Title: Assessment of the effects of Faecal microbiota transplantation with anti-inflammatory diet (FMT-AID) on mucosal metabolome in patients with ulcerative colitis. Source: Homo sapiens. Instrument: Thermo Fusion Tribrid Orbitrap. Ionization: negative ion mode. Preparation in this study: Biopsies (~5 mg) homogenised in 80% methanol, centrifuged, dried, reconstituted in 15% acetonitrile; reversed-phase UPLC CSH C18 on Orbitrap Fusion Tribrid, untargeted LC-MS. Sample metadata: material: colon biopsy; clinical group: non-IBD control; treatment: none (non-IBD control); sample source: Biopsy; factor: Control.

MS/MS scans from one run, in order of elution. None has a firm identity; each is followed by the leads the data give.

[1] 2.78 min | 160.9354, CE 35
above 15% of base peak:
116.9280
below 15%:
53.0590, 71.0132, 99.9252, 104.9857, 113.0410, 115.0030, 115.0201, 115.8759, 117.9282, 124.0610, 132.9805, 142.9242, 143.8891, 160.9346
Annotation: Likely inorganic or metal-containing ion. (p = 0.80)

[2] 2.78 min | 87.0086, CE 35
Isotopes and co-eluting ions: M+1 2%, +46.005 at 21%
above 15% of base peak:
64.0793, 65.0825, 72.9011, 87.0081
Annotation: Ion formula probably C3H3O3-.

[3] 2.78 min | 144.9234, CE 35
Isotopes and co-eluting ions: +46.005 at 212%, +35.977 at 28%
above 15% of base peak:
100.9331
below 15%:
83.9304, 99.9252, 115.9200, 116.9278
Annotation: Likely inorganic or metal-containing ion. (p = 0.80)

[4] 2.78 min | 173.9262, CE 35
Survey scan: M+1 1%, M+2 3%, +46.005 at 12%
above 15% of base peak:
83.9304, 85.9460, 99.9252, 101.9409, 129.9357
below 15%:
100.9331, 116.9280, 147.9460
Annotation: Likely inorganic or metal-containing ion. (p = 0.80)

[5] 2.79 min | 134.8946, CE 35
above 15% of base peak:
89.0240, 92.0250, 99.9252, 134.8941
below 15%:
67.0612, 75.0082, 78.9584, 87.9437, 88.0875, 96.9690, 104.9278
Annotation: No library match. No confident formula. The spectrum may be mixed.

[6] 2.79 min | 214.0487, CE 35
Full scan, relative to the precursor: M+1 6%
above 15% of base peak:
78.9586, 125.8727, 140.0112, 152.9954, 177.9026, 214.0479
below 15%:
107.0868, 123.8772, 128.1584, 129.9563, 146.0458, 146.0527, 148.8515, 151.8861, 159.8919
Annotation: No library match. Ranked ion formulas (unconfirmed): C5H13NO6P- (48% of fragment height). If right, neutral C5H14NO6P, [M-H]-. Assuming C5H13NO6P-: peaks explained: 152.9954 C3H6O5P-, 140.0112 C2H7NO4P-, 78.9586 O3P-.

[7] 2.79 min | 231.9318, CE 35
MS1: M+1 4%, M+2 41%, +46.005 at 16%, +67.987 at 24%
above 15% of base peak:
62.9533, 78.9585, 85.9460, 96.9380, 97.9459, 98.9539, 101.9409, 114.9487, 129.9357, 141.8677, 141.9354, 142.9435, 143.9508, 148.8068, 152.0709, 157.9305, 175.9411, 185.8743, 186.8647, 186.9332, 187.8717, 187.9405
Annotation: Likely inorganic or metal-containing ion. (p = 0.80)

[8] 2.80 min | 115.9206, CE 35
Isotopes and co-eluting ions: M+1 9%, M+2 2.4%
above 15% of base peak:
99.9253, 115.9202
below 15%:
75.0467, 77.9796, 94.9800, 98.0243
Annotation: Likely inorganic or metal-containing ion. (p = 0.65)

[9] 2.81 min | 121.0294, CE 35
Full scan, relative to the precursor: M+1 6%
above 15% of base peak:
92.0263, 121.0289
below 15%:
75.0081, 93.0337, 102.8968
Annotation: [M-H]- of C7H6O2; a weak lead is 4-hydroxybenzaldehyde, O=Cc1ccc(O)cc1 or something close to it. (p = 0.64).
Peak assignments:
  m/z 121.0289 C7H5O2- (precursor)
  m/z 93.0337 C6H5O-
  m/z 92.0263 C6H4O-•
Candidates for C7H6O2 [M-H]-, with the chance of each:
  4-hydroxybenzaldehyde, O=Cc1ccc(O)cc1 50%
  3-Hydroxybenzaldehyde, O=Cc1cccc(O)c1 18%
  3-(hydroxymethylidene)cyclopenta-1,4-diene-1-carbaldehyde, O=CC1=CC(=CO)C=C1 4%
  none of these 28%

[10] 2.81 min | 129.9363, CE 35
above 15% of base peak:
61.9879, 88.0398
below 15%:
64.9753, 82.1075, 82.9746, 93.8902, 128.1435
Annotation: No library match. No confident formula. The spectrum may be mixed.

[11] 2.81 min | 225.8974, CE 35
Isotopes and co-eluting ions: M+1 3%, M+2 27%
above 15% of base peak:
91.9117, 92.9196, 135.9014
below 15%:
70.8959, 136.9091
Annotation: Likely inorganic or metal-containing ion. (p = 0.80)

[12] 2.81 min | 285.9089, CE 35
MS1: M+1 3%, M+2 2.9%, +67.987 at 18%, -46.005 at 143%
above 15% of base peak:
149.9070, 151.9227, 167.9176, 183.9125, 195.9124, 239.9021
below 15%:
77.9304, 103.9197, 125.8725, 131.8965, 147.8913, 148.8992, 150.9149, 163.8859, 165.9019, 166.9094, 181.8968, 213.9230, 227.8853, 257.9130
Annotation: Likely inorganic or metal-containing ion. (p = 0.80)

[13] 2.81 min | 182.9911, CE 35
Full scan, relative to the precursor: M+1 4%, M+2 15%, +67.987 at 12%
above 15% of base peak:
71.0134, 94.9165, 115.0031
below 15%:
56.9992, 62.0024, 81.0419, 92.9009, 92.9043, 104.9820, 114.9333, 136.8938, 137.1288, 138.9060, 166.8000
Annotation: Tentatively Fumaric acid, O=C(O)C=CC(=O)O (C4H4O4, [M-H+HCOONa]-). This ion alone may not settle the call. (p = 0.58).
Peak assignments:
  m/z 115.0031 C4H3O4-
  m/z 104.9820 C2HO5-
  m/z 71.0134 C3H3O2-

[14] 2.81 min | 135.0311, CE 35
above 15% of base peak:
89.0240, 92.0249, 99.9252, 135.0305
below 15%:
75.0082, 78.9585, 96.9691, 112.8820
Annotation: Ion formula C5H3N4O-; adduct and structure open. This scan alone may not settle the call. The spectrum may be mixed.

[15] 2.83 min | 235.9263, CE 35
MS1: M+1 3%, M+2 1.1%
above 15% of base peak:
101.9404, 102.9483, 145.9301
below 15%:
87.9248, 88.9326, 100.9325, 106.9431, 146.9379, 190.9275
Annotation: Likely inorganic or metal-containing ion. (p = 0.80)

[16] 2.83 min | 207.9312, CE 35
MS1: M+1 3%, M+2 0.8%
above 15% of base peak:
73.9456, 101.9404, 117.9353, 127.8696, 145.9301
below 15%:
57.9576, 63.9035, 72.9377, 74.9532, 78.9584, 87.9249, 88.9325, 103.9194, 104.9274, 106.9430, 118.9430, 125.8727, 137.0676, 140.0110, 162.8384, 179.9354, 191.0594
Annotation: Likely inorganic or metal-containing ion. (p = 0.80)

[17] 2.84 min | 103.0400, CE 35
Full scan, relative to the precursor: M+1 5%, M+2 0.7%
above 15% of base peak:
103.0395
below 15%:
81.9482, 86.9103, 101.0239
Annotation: Ion formula C4H7O3-; adduct and structure open.

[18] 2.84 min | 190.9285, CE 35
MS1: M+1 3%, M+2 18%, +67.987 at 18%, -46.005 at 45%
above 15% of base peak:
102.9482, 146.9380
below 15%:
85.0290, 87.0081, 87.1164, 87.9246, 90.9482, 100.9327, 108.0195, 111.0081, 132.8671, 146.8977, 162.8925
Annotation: Likely inorganic or metal-containing ion. (p = 0.80)

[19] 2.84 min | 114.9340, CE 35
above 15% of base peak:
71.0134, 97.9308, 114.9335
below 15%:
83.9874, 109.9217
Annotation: Likely inorganic or metal-containing ion. (p = 0.65) The spectrum may be mixed.

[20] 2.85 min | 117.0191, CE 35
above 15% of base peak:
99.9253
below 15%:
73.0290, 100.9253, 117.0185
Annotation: Ion formula C4H5O4-; adduct and structure open. The spectrum may be mixed.

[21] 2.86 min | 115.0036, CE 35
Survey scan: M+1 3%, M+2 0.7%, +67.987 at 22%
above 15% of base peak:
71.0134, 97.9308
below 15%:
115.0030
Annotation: Ion formula C4H3O4-; adduct and structure open. Possibly formed in the source.

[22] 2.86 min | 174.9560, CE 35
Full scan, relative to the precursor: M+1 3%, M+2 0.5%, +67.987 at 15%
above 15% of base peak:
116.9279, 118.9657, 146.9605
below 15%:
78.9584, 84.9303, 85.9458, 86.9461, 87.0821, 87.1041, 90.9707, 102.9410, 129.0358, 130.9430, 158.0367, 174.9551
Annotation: Probably not a sample metabolite as such: calcium adduct ion, CaC3H3O6-. (p = 0.89)
